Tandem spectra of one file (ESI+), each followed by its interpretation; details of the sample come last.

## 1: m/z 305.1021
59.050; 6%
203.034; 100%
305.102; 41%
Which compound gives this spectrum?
[M+H]+ of C16H16O6, probably Oxypeucedanin, CC(C)(O)C(O)COc1c2ccoc2cc2oc(=O)ccc12. (p = 0.80). It comes off at 2.0 min.
Annotated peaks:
  m/z 59.050 C3H7O+
  m/z 203.034 C11H7O4+ from *Oc1c2ccoc2cc2oc(=O)ccc12
  m/z 305.102 C16H17O6+ (precursor)
Candidates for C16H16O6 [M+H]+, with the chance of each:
  Oxypeucedanin, CC(C)(O)C(O)COc1c2ccoc2cc2oc(=O)ccc12, p=80%
  something else, p=20%

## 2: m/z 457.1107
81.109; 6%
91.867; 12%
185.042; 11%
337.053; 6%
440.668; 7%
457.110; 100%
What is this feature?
C21H22NaO10+; most likely C21H22O10 as [M+Na]+. No structure assigned. It comes off at 1.0 min.

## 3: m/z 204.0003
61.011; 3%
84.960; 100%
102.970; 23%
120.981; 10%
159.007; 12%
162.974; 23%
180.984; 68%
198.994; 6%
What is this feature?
Reads as inorganic or metal-containing ion. (p = 0.80). It comes off at 0.8 min.

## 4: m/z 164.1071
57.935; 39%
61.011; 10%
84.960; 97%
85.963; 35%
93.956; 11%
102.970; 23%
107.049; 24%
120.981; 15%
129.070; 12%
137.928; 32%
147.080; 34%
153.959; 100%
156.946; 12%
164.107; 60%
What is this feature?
Best ion formula, uncertain: C10H14NO+. Some main peaks are unassigned, so the spectrum may be mixed. It comes off at 0.5 min.

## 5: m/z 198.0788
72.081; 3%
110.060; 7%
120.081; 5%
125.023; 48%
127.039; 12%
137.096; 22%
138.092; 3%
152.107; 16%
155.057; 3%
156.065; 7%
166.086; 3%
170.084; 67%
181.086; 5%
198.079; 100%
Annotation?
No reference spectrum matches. No confident formula. Precursor loses CO to 170.084. Fragments with one fitting formula: 137.096 C9H13O+, 120.081 C8H10N+. It comes off at 1.6 min.

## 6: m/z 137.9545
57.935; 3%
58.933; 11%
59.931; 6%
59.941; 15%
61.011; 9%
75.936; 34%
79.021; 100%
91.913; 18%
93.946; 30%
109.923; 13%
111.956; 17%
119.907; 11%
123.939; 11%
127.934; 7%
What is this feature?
Reads as inorganic or metal-containing ion. (p = 0.65). It comes off at 0.5 min.

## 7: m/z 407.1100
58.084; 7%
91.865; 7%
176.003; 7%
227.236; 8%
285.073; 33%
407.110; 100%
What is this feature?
Best ion formula, uncertain: C21H20NaO7+. (p = 0.87). It comes off at 5.1 min.
Annotated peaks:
  m/z 285.073 C14H14NaO5+
  m/z 407.110 C21H20NaO7+ (precursor)

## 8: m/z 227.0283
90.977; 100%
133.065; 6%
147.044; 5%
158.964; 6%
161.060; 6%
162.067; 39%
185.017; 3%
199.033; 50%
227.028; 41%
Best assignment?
The ion is C11H10ClO3+. The selected precursor is its M+2 isotope peak. It comes off at 6.9 min.

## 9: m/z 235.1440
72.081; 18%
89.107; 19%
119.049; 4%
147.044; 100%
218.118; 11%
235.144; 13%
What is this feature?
[M+H]+ of C13H18N2O2, probably Coumaroyl putrescin, NCCCCNC(=O)C=Cc1ccc(O)cc1. (p = 0.90). It comes off at 2.3 min.
Annotated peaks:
  m/z 72.081 C4H10N+ from *CCCCN
  m/z 89.107 C4H13N2+ from *NCCCCN
  m/z 147.044 C9H7O2+ coumaroyl acylium
  m/z 218.118 C13H16NO2+ (NH3 lost)
  m/z 235.144 C13H19N2O2+ (precursor)
Candidates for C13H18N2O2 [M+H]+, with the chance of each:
  Coumaroyl putrescin, NCCCCNC(=O)C=Cc1ccc(O)cc1, p=90%
  something else, p=10%

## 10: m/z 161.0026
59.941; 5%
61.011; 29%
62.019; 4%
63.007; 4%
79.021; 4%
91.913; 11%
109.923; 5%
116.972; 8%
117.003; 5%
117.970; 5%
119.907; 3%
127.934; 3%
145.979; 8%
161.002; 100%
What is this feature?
Reads as inorganic or metal-containing ion. (p = 0.65). It comes off at 0.5 min.

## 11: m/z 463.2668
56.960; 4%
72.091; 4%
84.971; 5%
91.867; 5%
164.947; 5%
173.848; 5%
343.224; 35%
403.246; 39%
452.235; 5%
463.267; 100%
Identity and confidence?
C24H40NaO7+; most likely C24H40O7 as [M+Na]+. No structure assigned. (p = 0.72). It comes off at 6.4 min.
Annotated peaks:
  m/z 343.224 C20H32NaO3+
  m/z 403.246 C22H36NaO5+ (C2H4O2 lost)
  m/z 463.267 C24H40NaO7+ (precursor)
Candidates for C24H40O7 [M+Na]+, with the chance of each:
  klysimplexin G, CC(=O)OC1(C)CCC(O)C(C)(O)CC2OC1C1C(C(C)C)CCC(C)(OC(C)=O)C21, p=17%
  something else, p=83%

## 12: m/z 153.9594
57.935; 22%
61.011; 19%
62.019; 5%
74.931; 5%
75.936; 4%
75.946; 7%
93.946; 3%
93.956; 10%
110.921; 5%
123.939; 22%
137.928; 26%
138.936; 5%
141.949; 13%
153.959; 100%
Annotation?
Reads as inorganic or metal-containing ion. (p = 0.80). It comes off at 0.5 min.

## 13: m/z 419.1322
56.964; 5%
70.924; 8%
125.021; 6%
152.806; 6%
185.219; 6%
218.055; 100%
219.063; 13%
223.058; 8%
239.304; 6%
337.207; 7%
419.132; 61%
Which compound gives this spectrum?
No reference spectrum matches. Ranked ion formulas (unconfirmed): C19H24NaO9+ 0.13. It comes off at 2.7 min.

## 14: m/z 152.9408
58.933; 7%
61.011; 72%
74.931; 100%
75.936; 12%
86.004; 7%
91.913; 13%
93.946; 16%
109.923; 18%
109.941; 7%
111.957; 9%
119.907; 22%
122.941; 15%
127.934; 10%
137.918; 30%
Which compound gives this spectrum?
Reads as inorganic or metal-containing ion. (p = 0.65). It comes off at 0.5 min.

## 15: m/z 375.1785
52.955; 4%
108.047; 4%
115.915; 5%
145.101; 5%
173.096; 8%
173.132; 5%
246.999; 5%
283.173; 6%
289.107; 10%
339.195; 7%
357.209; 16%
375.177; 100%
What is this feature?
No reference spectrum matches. No confident formula. Fragments with one fitting formula: 173.132 C13H17+, 145.101 C11H13+. It comes off at 2.8 min.

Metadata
Mass spectrometer: Q Exactive
Material: NIH natural products library pooled plates 8, 10, 18, 20, 28
Run type: standard
Method: ddMS2 collision energy 20 eV with in-source fragmentation
Project: IIN - Benchmarking dataset - NIH Natural Products - Dilutions and in-source fragmentation experiments
